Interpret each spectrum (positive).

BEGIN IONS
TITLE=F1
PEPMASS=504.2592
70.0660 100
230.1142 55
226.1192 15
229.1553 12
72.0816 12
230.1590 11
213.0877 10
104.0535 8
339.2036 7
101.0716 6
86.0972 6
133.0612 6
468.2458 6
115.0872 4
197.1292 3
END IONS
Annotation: Fragments with one fitting formula: 101.0716 C4H9N2O+, 86.0972 C5H12N+. Formula: undetermined. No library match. Retention 574 s.

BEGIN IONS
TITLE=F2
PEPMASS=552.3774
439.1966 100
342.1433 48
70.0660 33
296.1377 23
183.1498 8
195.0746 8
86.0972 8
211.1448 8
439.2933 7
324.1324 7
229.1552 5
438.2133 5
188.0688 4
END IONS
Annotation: Main product ions: 211.1448 C11H19N2O2+, 183.1498 C10H19N2O+, 86.0972 C5H12N+, 70.0660 C4H8N+. Ion C28H50N5O6+, likely [M+H]+ of C28H49N5O6; structure open. Retention 579 s.

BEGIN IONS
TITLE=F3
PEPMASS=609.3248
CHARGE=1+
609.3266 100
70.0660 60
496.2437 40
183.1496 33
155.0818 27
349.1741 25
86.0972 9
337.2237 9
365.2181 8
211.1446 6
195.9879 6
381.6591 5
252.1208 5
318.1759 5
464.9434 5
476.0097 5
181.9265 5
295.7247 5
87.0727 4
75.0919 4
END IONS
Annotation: Fragments with one fitting formula: 155.0818 C7H11N2O2+, 86.0972 C5H12N+, 75.0919 C3H11N2+. Formula: undetermined. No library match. Retention 578 s.

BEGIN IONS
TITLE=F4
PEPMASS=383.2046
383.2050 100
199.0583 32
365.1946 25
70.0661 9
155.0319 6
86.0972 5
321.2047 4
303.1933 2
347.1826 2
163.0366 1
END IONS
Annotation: Losses from the precursor: H2O to 365.1946. Fragments with one fitting formula: 86.0972 C5H12N+. Formula: undetermined. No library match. Retention 572 s.

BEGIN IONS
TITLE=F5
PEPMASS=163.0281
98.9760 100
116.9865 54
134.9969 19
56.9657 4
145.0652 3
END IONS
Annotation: Likely inorganic or metal-containing ion. Retention 575 s.

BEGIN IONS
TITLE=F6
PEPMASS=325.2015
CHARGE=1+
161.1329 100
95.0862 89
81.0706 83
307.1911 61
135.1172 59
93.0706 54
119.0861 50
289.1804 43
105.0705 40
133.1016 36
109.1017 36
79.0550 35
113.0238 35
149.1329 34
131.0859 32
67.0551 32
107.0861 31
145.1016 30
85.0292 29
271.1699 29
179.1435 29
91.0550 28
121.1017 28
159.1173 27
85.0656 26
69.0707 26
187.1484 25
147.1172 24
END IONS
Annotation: Losses from the precursor: H2O to 307.1911, 2 H2O to 289.1804, 3 H2O to 271.1699, C6H10O4 to 179.1435. Fragments with one fitting formula: 161.1329 C12H17+, 95.0862 C7H11+, 81.0706 C6H9+. Formula: undetermined. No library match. Retention 573 s.

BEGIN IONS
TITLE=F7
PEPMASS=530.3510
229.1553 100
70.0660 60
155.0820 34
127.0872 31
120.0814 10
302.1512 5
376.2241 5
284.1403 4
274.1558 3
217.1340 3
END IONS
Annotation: Fragments with one fitting formula: 155.0820 C7H11N2O2+, 127.0872 C6H11N2O+, 120.0814 C8H10N+. Formula: undetermined. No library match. Retention 575 s.

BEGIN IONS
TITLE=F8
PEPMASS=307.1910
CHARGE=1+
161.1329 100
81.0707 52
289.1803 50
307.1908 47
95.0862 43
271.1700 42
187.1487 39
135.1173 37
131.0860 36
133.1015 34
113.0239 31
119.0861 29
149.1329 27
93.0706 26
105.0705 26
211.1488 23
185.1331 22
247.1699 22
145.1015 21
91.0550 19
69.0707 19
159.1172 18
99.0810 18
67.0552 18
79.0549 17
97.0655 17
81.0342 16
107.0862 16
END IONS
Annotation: Losses from the precursor: H2O to 289.1803, 2 H2O to 271.1700, C2H4O2 to 247.1699, C6H10O4 to 161.1329. Fragments with one fitting formula: 161.1329 C12H17+, 95.0862 C7H11+, 81.0707 C6H9+. Formula: undetermined. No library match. Retention 573 s.

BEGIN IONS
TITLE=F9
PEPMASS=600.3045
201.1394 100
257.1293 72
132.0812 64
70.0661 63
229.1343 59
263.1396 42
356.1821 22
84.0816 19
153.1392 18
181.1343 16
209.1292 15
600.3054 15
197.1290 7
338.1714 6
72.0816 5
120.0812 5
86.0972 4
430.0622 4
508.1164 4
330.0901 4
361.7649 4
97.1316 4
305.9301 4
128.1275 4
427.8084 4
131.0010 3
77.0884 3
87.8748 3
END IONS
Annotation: Ion C30H42N5O8+, likely [M+H]+ of C30H41N5O8; structure open. Retention 578 s.

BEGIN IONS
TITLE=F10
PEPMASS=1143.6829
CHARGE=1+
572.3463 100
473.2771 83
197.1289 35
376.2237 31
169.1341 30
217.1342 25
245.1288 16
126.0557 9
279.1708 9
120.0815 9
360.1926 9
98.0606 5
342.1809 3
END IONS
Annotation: Peaks explained: 376.2237 C20H30N3O4+, 245.1288 C14H17N2O2+, 217.1342 C13H17N2O+, 197.1289 C10H17N2O2+, 169.1341 C9H17N2O+, 126.0557 C6H8NO2+. The ion is C60H91N10O12+. Likely class: Polypeptides. Retention 573 s.

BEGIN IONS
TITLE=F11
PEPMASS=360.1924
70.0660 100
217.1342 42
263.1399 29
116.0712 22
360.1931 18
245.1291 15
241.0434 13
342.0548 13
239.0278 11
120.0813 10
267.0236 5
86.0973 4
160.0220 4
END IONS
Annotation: Fragment formulas: 217.1342 C13H17N2O+, 70.0660 C4H8N+. Tentatively Pro-Pro-Phe, O=C(O)C(Cc1ccccc1)NC(=O)C1CCCN1C(=O)C1CCCN1 or a related isomer (C19H25N3O4, [M+H]+). Retention 577 s.
Structure candidates for C19H25N3O4 [M+H]+, most likely first: Pro-Pro-Phe, O=C(O)C(Cc1ccccc1)NC(=O)C1CCCN1C(=O)C1CCCN1, p=34% | Pro-Phe-Pro, O=C(NC(Cc1ccccc1)C(=O)N1CCCC1C(=O)O)C1CCCN1, p=4% | none of these, p=62%

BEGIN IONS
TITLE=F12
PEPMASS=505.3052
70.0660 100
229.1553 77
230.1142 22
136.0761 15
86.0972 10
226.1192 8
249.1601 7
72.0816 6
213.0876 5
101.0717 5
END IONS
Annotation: Fragments: 230.1142 C9H16N3O4+, 229.1553 C11H21N2O3+, 136.0761 C8H10NO+, 70.0660 C4H8N+. Tentatively CCC(C)C(NC(=O)C1CCCN1C(=O)C(NC(=O)C(N)Cc1ccc(O)cc1)C(C)CC)C(=O)O or a related isomer (C26H40N4O6, [M+H]+). Retention 580 s.

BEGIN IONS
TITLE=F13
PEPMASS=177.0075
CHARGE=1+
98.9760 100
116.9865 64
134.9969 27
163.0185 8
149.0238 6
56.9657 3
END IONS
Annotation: Probably not a sample metabolite as such: calcium adduct ion, CaC4H9O5+. Retention 577 s.

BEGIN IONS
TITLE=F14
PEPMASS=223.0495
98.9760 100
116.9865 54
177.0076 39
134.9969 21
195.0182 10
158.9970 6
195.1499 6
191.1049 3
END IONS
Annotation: Probably not a sample metabolite as such: calcium adduct ion, CaC6H15O6+. Retention 578 s.

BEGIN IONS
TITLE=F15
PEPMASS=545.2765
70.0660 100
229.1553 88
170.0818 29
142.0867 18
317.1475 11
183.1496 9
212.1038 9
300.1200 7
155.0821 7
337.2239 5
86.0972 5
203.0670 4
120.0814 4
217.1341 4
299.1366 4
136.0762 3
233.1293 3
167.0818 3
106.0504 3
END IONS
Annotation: Fragments with one fitting formula: 170.0818 C8H12NO3+, 155.0821 C7H11N2O2+, 142.0867 C7H12NO2+. Formula: undetermined. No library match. Retention 577 s.

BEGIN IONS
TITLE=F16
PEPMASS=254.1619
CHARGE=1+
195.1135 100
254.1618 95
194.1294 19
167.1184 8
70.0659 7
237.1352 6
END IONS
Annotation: Main product ions: 195.1135 C10H15N2O2+, 194.1294 C10H16N3O+, 167.1184 C9H15N2O+, 70.0659 C4H8N+. Tentatively Verpacamide A, NC(N)=NCCCC1NC(=O)C2CCCN2C1=O or a related isomer (C11H19N5O2, [M+H]+). Retention 576 s.
Structure candidates for C11H19N5O2 [M+H]+, most likely first: Verpacamide A, NC(N)=NCCCC1NC(=O)C2CCCN2C1=O, p=60% | none of these, p=40%

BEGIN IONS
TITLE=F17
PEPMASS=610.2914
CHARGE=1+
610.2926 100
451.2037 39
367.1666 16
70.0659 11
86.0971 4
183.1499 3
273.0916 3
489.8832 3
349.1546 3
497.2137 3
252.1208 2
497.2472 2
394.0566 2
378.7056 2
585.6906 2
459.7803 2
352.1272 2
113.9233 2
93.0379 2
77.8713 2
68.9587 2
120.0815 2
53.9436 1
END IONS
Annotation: Best ion formula, uncertain: C28H44N5O8S+. This ion alone may not settle the call. Retention 579 s.

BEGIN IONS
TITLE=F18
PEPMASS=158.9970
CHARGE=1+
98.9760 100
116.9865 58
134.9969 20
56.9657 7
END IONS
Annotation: Likely inorganic or metal-containing ion. Retention 576 s.

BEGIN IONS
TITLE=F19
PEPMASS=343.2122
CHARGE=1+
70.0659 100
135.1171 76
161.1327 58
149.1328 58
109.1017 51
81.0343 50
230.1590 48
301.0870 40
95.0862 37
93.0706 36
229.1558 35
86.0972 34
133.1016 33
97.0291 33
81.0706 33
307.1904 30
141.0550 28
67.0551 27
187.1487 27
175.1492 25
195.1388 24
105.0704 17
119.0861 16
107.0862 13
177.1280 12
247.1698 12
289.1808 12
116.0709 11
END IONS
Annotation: Losses from the precursor: 2 H2O to 307.1904, 3 H2O to 289.1808. Fragments with one fitting formula: 161.1327 C12H17+, 149.1328 C11H17+, 135.1171 C10H15+. Formula: undetermined. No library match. Retention 572 s.

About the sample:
Species: Bacillus amyloliquefaciens
Mass spectrometer: Q Exactive
Preparation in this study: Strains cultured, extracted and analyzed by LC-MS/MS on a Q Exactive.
Sample: strain: GZYCT-4
Study: Tiny Earth JGI strains Batch 1
